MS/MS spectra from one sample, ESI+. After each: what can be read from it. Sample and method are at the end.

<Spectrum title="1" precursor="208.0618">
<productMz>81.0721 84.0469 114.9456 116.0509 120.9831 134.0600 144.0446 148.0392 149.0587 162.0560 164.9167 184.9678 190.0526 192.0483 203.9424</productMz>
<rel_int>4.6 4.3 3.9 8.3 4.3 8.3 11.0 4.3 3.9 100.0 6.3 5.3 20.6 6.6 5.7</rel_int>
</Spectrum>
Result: Tentative composition C10H10NO4+. The call may need more than this one scan. Eluted at 90 s.
Peak formulas, by exact mass: 116.0509 C8H6N+; 144.0446 C9H6NO+; 162.0560 C9H8NO2+

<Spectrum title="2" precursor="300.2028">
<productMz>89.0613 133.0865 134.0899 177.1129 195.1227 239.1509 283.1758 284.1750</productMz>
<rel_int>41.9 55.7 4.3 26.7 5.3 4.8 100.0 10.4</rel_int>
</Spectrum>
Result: [M+NH4]+ of C12H26O7, probably Hexaethylene glycol, OCCOCCOCCOCCOCCOCCO. Class: Organooxygen compounds. Eluted at 132 s.
Peak formulas, by exact mass: 89.0613 C4H9O2+; 133.0865 C6H13O3+; 239.1509 C10H23O6+; 283.1758 C12H27O7+
Structure candidates for C12H26O7 [M+NH4]+, most likely first: 81% Hexaethylene glycol, OCCOCCOCCOCCOCCOCCO; 19% none of these

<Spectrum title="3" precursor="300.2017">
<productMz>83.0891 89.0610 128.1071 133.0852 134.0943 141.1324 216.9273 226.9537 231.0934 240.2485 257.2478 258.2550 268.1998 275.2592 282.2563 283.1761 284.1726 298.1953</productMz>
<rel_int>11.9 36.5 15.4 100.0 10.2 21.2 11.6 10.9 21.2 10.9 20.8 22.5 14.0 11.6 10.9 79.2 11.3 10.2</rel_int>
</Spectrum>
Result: Tentative composition C12H30NO7+. This scan alone may not settle the call. Eluted at 123 s.

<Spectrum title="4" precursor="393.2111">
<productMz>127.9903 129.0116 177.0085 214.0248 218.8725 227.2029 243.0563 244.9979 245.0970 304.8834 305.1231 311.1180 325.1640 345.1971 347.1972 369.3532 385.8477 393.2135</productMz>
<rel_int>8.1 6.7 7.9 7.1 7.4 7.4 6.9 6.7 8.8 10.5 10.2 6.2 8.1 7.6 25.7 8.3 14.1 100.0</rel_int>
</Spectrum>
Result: Tentative composition C16H34NaO9+. This ion alone may not settle the call. Eluted at 113 s.

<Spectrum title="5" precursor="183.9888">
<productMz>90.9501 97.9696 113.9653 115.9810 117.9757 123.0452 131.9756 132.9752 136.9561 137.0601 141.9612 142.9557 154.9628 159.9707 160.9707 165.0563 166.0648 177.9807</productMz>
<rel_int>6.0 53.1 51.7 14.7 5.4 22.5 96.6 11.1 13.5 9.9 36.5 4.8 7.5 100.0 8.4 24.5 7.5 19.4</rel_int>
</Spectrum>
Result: Likely inorganic or metal-containing ion. Eluted at 82 s.

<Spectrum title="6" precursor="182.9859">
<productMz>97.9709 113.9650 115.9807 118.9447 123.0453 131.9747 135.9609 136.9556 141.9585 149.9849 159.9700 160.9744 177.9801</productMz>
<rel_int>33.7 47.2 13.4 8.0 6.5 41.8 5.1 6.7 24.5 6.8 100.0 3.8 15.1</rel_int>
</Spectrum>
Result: Likely inorganic or metal-containing ion. Eluted at 101 s.

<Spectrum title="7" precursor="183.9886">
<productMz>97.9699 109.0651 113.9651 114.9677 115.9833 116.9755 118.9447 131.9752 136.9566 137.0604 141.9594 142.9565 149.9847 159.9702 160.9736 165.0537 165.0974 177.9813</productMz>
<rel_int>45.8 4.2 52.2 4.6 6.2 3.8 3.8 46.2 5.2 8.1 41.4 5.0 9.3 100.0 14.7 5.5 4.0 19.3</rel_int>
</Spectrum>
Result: Likely inorganic or metal-containing ion. Eluted at 84 s.

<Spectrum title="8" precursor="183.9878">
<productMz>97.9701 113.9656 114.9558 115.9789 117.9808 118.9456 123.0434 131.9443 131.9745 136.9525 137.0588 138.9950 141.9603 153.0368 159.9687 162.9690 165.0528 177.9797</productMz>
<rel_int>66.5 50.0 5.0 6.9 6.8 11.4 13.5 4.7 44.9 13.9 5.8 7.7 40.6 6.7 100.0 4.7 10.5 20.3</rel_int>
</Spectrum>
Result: Likely inorganic or metal-containing ion. Eluted at 84 s.

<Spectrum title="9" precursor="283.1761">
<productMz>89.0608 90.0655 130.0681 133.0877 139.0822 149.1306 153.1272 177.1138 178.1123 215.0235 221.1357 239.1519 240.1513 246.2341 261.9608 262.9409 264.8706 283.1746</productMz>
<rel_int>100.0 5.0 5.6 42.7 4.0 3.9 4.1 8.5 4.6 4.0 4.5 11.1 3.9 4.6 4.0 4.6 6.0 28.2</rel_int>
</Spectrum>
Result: Tentatively Hexaethylene glycol, OCCOCCOCCOCCOCCOCCO (C12H26O7, [M+H]+). This scan alone may not settle the call. Eluted at 127 s.
Peak formulas, by exact mass: 89.0608 C4H9O2+; 133.0877 C6H13O3+; 177.1138 C8H17O4+; 239.1519 C10H23O6+; 283.1746 C12H27O7+ precursor
Structure candidates for C12H26O7 [M+H]+, most likely first: 54% Hexaethylene glycol, OCCOCCOCCOCCOCCOCCO; 46% none of these

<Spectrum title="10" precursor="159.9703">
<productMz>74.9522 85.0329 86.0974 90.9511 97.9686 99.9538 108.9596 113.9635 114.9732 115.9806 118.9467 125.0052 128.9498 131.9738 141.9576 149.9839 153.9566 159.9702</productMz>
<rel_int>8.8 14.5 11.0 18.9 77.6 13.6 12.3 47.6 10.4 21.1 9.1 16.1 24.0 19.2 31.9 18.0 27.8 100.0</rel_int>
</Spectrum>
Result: Likely inorganic or metal-containing ion. Eluted at 83 s.

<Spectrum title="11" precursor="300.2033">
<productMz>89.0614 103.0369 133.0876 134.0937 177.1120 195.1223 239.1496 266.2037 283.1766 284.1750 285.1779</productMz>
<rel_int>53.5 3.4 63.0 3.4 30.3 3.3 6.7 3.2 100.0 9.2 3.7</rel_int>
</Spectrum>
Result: Tentative composition C12H30NO7+. This ion alone may not settle the call. Eluted at 130 s.
Peak formulas, by exact mass: 89.0614 C4H9O2+; 133.0876 C6H13O3+; 239.1496 C10H23O6+; 283.1766 C12H27O7+

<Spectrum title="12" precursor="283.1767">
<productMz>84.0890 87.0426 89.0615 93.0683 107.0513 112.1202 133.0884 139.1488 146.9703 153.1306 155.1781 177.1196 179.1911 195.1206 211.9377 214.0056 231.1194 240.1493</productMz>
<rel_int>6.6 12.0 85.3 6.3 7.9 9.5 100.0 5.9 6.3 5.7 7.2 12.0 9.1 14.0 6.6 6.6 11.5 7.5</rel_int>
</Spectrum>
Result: Ion formula C12H27O7+; adduct and structure open. This scan alone may not settle the call. Some main peaks are unassigned, so the spectrum may be mixed. Eluted at 125 s.

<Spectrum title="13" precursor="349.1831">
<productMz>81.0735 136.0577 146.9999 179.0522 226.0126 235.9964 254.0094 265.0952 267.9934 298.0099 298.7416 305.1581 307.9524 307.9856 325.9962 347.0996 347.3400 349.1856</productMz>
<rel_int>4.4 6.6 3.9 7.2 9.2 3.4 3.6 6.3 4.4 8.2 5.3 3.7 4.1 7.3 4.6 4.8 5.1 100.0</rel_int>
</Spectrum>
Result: Tentative composition C14H30NaO8+. This ion alone may not settle the call. Eluted at 98 s.

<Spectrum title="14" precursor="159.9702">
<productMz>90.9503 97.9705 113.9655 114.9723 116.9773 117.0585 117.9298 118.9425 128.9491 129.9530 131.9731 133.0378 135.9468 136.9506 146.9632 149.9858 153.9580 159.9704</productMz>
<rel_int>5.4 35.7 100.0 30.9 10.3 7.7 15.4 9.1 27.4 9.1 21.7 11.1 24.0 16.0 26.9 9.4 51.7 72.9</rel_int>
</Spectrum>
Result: Likely inorganic or metal-containing ion. Eluted at 118 s.

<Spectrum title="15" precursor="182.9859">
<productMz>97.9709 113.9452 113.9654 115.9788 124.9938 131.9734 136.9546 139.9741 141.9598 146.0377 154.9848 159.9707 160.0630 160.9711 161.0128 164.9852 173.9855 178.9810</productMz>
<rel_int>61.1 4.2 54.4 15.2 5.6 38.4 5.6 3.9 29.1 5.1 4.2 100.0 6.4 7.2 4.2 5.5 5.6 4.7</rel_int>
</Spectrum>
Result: Likely inorganic or metal-containing ion. Eluted at 131 s.

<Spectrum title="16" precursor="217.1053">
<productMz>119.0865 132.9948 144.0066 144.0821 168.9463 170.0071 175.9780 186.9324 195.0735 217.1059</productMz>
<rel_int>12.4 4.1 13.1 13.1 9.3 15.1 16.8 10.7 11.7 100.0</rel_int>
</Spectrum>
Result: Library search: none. No formula scored well. Low-mass fragments fit 119.0865 C9H11+. Eluted at 99 s.

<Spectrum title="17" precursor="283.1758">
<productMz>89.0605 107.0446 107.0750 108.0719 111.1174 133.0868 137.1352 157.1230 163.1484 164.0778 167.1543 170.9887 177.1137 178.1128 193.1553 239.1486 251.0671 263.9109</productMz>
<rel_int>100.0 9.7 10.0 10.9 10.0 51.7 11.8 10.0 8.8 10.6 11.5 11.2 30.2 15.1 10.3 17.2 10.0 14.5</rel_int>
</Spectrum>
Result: Tentatively Hexaethylene glycol, OCCOCCOCCOCCOCCOCCO (C12H26O7, [M+H]+). Class: Organooxygen compounds. Eluted at 126 s.
Peak formulas, by exact mass: 89.0605 C4H9O2+; 111.1174 C8H15+; 133.0868 C6H13O3+; 157.1230 C9H17O2+; 177.1137 C8H17O4+
Structure candidates for C12H26O7 [M+H]+, most likely first: 58% Hexaethylene glycol, OCCOCCOCCOCCOCCOCCO; 42% none of these

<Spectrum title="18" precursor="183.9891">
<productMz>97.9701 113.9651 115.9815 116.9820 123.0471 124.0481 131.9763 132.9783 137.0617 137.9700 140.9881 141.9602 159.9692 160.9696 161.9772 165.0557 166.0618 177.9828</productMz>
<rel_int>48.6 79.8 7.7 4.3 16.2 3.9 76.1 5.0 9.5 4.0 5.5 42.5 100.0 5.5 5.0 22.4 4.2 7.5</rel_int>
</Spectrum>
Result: Likely inorganic or metal-containing ion. Eluted at 83 s.

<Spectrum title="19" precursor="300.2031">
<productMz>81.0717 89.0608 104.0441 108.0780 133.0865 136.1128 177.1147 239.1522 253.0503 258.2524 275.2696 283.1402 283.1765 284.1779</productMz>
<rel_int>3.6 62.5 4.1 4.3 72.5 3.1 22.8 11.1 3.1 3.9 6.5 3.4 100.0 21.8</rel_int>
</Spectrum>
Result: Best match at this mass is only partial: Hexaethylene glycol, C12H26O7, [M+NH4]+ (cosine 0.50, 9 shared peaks). No formula scored well. Low-mass fragments fit 89.0608 C4H9O2+. Eluted at 129 s.

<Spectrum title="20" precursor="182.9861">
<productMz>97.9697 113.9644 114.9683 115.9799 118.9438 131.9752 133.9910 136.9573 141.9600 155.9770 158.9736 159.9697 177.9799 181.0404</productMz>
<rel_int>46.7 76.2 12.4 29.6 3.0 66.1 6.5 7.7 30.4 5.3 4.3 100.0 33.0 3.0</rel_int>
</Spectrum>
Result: Likely inorganic or metal-containing ion. Eluted at 99 s.

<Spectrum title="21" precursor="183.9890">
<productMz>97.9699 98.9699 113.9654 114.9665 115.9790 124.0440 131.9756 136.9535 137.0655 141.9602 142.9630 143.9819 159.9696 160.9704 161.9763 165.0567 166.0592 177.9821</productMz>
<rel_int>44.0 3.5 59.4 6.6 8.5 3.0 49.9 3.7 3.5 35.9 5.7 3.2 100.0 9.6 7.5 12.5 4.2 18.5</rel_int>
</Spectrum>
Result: Likely inorganic or metal-containing ion. Eluted at 80 s.

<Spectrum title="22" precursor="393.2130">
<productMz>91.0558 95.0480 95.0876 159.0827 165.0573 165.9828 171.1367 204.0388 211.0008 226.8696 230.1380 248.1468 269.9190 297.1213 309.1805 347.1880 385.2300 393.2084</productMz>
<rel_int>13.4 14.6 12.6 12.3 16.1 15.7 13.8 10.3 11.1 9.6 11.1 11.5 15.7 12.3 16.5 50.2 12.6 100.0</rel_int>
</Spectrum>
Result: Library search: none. No formula scored well. Low-mass fragments fit 91.0558 C7H7+. Eluted at 98 s.

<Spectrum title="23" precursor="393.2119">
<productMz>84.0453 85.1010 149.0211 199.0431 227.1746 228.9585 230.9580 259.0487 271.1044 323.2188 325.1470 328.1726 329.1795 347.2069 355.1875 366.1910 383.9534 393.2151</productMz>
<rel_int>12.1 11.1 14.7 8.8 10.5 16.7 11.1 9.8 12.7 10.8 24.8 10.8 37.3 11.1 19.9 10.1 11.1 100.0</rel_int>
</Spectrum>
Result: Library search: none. No formula scored well. Low-mass fragments fit 85.1010 C6H13+, 84.0453 C4H6NO+. Eluted at 93 s.

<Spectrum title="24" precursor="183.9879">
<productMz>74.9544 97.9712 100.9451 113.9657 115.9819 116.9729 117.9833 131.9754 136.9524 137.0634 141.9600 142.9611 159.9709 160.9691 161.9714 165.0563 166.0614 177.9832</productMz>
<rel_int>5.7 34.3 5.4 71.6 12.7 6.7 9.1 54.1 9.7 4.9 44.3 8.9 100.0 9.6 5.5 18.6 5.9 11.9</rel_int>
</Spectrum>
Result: Likely inorganic or metal-containing ion. Eluted at 85 s.

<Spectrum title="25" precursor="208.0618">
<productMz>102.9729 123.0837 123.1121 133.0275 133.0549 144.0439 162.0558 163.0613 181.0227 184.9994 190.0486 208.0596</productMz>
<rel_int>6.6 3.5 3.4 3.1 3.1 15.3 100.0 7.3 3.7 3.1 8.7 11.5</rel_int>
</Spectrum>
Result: Tentative composition C10H10NO4+. The call may need more than this one scan. Eluted at 91 s.
Peak formulas, by exact mass: 162.0558 C9H8NO2+; 208.0596 C10H10NO4+ precursor

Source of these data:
Source: Homo sapiens
Instrument: maXis
Run details: material: feces (swab extract); extract: 90% ethanol-water
Project: AMG Veg 500 09222016
MassIVE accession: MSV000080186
